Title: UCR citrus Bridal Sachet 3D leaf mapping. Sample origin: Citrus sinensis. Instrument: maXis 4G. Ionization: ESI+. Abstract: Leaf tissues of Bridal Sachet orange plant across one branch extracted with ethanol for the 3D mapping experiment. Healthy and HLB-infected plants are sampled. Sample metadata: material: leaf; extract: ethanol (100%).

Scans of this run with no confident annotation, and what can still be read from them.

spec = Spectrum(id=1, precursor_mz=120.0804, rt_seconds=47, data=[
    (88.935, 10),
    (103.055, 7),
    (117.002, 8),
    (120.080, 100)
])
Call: Best ion formula, uncertain: C8H10N+. May be an in-source fragment.

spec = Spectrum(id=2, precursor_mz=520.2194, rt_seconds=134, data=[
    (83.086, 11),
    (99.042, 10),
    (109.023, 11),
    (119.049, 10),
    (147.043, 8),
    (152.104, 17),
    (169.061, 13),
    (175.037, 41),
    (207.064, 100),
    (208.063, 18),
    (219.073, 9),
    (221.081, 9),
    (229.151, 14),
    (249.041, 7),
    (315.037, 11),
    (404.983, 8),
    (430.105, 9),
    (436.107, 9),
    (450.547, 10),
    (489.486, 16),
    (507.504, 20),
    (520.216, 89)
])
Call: C26H34NO10+; most likely C26H33NO10 as [M+H]+. No structure assigned. A better scan would help confirm this. (p = 0.92).
Candidates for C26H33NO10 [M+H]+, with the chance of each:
  CNCCc1ccc(OC2OC(COC(=O)C=Cc3cc(OC)c(O)c(OC)c3)C(O)C(O)C2O)cc1 (in silico) (0.19)
  other (0.81)
Peak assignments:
  520.216 = C26H34NO10+ (precursor)
  221.081 = C12H13O4+
  207.064 = C11H11O4+
  175.037 = C10H7O3+
  147.043 = C9H7O2+
  119.049 = C8H7O+
  99.042 = C5H7O2+
  83.086 = C6H11+

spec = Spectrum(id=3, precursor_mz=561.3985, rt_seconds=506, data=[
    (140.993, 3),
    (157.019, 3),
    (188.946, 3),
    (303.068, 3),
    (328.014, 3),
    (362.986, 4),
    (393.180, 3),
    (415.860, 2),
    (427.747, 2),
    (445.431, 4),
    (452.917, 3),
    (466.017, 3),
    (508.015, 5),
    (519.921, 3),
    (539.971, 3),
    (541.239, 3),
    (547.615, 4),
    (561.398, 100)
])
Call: Best ion formula, uncertain: C28H58NaO9+. This ion alone may not settle the call.

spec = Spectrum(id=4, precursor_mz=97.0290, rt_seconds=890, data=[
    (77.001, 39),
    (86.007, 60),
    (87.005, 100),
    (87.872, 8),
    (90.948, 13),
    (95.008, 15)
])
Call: Best ion formula, uncertain: C5H5O2+. A better scan would help confirm this.
